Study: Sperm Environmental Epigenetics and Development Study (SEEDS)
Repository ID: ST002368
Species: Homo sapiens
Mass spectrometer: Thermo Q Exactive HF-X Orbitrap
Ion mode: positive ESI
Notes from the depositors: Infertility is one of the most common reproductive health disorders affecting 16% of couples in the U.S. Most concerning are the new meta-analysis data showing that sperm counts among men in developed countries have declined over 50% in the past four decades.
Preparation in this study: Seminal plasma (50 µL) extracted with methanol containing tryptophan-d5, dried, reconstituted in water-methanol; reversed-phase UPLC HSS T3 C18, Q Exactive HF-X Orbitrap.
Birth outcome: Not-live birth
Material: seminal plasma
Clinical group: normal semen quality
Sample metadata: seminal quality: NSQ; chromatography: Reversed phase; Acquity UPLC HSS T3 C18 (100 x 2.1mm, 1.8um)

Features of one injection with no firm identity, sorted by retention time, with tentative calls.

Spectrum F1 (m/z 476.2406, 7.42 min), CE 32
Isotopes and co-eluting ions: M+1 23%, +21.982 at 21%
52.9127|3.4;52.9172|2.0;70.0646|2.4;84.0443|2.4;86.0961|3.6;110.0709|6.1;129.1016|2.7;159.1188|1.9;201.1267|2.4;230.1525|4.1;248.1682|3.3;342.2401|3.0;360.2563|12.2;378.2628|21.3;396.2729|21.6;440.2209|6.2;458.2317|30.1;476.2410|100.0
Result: Losses from the precursor: H2O to 458.2317, 2 H2O to 440.2209. Best ion formula, uncertain: C24H39KNO6+. This ion alone may not settle the call.

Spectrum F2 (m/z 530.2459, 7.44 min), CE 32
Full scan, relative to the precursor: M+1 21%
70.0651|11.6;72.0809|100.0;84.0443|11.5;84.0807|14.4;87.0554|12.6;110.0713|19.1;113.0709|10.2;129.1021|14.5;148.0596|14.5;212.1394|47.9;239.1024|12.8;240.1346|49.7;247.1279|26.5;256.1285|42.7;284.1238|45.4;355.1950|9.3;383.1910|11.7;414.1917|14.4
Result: Ion C22H36N5O10+, likely [M+H]+ of C22H35N5O10; structure open. The call may need more than this one scan.

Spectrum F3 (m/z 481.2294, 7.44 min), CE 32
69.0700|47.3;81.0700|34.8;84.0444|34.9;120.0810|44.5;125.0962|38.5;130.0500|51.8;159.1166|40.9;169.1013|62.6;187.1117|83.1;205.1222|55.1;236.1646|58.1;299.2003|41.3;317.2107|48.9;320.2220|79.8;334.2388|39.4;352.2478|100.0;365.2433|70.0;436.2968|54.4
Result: Ion C22H33N4O8+, likely [M+H]+ of C22H32N4O8; structure open. Class: Polypeptides. The spectrum may be mixed.

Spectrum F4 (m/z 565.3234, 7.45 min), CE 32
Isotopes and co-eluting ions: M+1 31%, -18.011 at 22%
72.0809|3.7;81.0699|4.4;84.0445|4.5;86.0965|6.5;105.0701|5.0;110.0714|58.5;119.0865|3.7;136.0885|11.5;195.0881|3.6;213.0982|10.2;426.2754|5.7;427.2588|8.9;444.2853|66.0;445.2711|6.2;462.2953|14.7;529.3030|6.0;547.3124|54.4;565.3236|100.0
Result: Losses from the precursor: H2O to 547.3124. Fragments: 547.3124 C28H43N4O7+, 444.2853 C25H38N3O4+, 110.0714 C5H8N3+. Best ion formula, uncertain: C28H45N4O8+.

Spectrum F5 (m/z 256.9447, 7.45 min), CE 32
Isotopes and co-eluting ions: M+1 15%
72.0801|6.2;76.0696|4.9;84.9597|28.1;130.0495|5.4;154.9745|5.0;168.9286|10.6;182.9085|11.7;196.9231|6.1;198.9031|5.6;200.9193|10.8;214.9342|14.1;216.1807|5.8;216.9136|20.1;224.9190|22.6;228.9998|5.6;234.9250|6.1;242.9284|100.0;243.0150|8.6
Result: Reads as inorganic or metal-containing ion.

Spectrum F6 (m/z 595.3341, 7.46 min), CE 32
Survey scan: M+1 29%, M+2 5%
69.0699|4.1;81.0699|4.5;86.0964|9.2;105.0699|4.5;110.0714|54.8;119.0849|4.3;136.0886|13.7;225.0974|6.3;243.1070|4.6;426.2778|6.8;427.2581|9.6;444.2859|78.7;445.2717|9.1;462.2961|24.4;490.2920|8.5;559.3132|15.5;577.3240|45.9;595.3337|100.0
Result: Losses from the precursor: H2O to 577.3240, 2 H2O to 559.3132. Candidate ion formulas, none certain: C29H47N4O9+, score 0.77. The first would be C29H46N4O9 as [M+H]+. If C29H47N4O9+: fragment formulas: 577.3240 C29H45N4O8+, 444.2859 C25H38N3O4+, 110.0714 C5H8N3+.

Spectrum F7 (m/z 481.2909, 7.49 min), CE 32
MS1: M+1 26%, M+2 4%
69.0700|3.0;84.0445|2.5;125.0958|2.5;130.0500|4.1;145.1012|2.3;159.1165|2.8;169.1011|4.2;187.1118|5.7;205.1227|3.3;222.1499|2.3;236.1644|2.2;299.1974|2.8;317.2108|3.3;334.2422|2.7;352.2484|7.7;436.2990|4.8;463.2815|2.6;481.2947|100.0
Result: Losses from the precursor: H2O to 463.2815, C5H7NO3 to 352.2484. By mass alone: 169.1011 C13H13+, 159.1165 C12H15+, 145.1012 C11H13+, 130.0500 C5H8NO3+, 125.0958 C8H13O+, 84.0445 C4H6NO+, 69.0700 C5H9+.

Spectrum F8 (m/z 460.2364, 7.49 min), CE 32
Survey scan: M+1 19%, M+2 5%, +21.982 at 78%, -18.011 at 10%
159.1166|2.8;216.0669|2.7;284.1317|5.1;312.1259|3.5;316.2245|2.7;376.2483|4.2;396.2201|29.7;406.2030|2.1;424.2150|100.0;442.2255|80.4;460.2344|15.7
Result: Losses from the precursor: H2O to 442.2255, 2 H2O to 424.2150, CH2O2 + H2O to 396.2201. Candidate ion formulas, none certain: C22H38NO7S+, score 0.71. The first would be C22H37NO7S as [M+H]+.

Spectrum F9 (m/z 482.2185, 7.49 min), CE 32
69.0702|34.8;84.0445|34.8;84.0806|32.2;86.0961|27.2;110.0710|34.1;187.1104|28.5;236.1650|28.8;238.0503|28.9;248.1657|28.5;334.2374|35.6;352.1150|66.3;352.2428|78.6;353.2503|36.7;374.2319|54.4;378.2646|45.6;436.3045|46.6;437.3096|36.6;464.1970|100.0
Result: By mass alone: 110.0710 C5H8N3+, 86.0961 C5H12N+, 84.0806 C5H10N+, 84.0445 C4H6NO+, 69.0702 C5H9+. The spectrum may be mixed.

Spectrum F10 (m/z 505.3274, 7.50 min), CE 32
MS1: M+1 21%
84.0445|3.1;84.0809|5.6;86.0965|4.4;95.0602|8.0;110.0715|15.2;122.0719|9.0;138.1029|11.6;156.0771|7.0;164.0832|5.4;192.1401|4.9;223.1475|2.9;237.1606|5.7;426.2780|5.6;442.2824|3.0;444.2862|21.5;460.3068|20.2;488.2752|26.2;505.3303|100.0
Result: Losses from the precursor: CH3NO to 460.3068. By mass alone: 156.0771 C6H10N3O2+, 138.1029 C7H12N3+, 110.0715 C5H8N3+, 95.0602 C5H7N2+, 86.0965 C5H12N+, 84.0809 C5H10N+, 84.0445 C4H6NO+.

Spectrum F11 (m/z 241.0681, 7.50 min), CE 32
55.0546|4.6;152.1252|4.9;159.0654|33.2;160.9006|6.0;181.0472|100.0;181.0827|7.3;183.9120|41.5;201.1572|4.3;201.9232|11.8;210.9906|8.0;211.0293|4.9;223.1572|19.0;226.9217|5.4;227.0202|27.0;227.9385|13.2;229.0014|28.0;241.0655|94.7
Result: Losses from the precursor: C2H4O2 to 181.0472. By mass alone: 159.0654 C7H11O4+. The spectrum may be mixed.

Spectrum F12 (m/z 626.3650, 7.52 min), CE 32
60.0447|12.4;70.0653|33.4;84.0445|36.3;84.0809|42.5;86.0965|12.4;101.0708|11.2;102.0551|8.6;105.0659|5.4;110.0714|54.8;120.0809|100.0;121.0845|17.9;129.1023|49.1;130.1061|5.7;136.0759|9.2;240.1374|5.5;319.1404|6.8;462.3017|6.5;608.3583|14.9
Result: By mass alone: 129.1023 C6H13N2O+, 120.0809 C8H10N+, 110.0714 C5H8N3+, 86.0965 C5H12N+, 84.0809 C5H10N+, 84.0445 C4H6NO+, 70.0653 C4H8N+, 60.0447 C2H6NO+. The spectrum may be mixed.

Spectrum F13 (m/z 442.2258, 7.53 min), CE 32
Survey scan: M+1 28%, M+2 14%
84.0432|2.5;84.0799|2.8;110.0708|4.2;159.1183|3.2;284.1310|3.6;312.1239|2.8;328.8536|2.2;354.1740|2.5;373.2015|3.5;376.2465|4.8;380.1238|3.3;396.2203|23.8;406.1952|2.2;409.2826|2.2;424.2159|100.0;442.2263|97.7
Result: Losses from the precursor: H2O to 424.2159, CH2O2 to 396.2203.

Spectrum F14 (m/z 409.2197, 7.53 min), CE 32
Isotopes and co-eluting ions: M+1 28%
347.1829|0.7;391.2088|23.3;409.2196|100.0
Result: Losses from the precursor: H2O to 391.2088. Ion C20H34NaO7+, likely [M+Na]+ of C20H34O7; structure open. A better scan would help confirm this.
Ranked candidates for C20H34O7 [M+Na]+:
- Rhodojaponin VI, CC1(O)CC23CC(O)C4(O)C(C(O)C(O)C4(C)C)C(C)(O)C2CCC1C3O (0.10)
- CC(O)CCCC(O)C=CC1C(O)CC(O)C1CC(=O)CCCCC(=O)O (0.09)
- Kalmitoxin I, CC1(O)CC23C(O)C1CCC2C(C)(O)C1CC(O)C(C)(C)C1(O)C(O)C3O (0.04)
- something else (0.77)

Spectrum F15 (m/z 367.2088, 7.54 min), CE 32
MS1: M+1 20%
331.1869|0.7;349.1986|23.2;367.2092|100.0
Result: Losses from the precursor: H2O to 349.1986. Ion C18H32NaO6+, likely [M+Na]+ of C18H32O6; structure open.

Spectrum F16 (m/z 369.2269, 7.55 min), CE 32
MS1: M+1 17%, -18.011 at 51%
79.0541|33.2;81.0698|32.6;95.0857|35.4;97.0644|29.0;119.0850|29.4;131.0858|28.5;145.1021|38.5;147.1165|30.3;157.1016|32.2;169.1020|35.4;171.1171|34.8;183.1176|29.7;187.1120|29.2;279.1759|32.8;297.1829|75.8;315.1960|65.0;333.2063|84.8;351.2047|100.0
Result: Losses from the precursor: 2 H2O to 333.2063, 3 H2O to 315.1960. By mass alone: 171.1171 C13H15+, 157.1016 C12H13+, 147.1165 C11H15+, 131.0858 C10H11+, 95.0857 C7H11+, 81.0698 C6H9+, 79.0541 C6H7+.

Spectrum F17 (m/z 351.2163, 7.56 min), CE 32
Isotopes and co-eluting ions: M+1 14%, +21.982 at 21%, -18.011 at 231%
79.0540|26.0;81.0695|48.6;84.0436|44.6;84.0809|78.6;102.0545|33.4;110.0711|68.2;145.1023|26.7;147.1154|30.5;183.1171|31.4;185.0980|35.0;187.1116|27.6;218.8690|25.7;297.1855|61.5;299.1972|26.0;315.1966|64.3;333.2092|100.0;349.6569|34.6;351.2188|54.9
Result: Losses from the precursor: 2 H2O to 315.1966, 3 H2O to 297.1855. By mass alone: 110.0711 C5H8N3+, 102.0545 C4H8NO2+, 84.0809 C5H10N+, 81.0695 C6H9+, 79.0540 C6H7+.

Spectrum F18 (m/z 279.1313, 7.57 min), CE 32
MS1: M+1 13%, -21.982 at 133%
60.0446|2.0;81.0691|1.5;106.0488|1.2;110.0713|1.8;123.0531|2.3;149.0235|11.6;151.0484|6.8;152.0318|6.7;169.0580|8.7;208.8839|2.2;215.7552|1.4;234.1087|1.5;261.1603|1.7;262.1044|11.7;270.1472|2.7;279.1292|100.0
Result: Losses from the precursor: NH3 to 262.1044. Candidate ion formulas, none certain: C12H20N2NaO4+, score 0.50. The first would be C12H20N2O4 as [M+Na]+. If C12H20N2NaO4+: peaks explained: 262.1044 C12H17NNaO4+, 169.0580 C5H10N2NaO3+, 152.0318 C5H7NNaO3+, 151.0484 C5H8N2NaO2+, 149.0235 C8H5O3+, 123.0531 C4H8N2NaO+.

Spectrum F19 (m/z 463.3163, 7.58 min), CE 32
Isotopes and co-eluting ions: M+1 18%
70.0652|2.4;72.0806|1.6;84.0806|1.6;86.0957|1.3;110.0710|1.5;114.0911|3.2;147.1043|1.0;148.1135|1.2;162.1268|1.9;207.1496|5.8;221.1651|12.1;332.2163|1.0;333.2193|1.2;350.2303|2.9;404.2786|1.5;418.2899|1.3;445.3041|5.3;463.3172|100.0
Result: Best ion formula, uncertain: C26H43N2O5+.

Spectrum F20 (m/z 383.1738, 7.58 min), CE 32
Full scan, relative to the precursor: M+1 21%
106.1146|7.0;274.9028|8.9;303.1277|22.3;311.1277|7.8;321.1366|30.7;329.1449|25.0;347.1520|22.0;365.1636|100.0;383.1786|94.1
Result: Losses from the precursor: H2O to 365.1636, 2 H2O to 347.1520.

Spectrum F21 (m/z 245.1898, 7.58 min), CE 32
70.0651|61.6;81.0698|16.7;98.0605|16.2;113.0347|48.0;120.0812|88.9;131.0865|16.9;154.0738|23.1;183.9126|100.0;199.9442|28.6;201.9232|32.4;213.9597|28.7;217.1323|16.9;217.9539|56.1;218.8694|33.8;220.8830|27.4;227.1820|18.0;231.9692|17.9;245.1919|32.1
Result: By mass alone: 81.0698 C6H9+. The spectrum may be mixed.

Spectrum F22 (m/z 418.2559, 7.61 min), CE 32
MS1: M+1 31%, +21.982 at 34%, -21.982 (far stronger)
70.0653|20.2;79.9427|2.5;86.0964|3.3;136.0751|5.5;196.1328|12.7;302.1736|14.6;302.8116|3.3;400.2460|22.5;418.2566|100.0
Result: Losses from the precursor: H2O to 400.2460. Best ion formula, uncertain: C22H37NNaO5+.
Ranked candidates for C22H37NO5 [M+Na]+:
- Prostaglandin H2-ethanolamine, CCCCCC(O)C=CC1C2CC(OO2)C1CC=CCCCC(=O)NCCO (0.12)
- Prostaglandin E2 Ethanolamide, CCCCCC(O)C=CC1C(O)CC(=O)C1CC=CCCCC(=O)NCCO (0.03)
- something else (0.85)

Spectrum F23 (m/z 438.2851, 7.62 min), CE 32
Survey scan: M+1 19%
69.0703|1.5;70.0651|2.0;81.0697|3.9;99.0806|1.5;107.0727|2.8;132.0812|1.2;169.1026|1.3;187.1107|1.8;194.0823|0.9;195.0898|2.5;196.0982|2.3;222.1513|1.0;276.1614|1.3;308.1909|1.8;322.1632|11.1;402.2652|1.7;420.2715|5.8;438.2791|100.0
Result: Losses from the precursor: 2 H2O to 402.2652. By mass alone: 132.0812 C9H10N+, 99.0806 C6H11O+, 81.0697 C6H9+, 70.0651 C4H8N+, 69.0703 C5H9+.

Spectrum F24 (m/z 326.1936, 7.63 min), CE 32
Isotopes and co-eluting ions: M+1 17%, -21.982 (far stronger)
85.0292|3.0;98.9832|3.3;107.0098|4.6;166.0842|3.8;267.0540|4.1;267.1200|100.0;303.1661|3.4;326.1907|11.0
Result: Losses from the precursor: C3H9N to 267.1200. Assigned ions: 267.1200 C12H20NaO5+, 107.0098 C4H4NaO2+. A weak lead: CAR 8:0;O, C15H29NO5, [M+Na]+.

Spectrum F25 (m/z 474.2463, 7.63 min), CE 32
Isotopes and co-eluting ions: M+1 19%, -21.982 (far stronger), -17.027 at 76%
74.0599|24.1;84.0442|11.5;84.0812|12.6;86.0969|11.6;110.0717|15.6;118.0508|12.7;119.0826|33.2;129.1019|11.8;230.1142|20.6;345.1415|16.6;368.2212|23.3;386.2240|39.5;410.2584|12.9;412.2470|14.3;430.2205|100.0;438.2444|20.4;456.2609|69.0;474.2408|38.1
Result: Best ion formula, uncertain: C24H37NNaO7+. This ion alone may not settle the call.
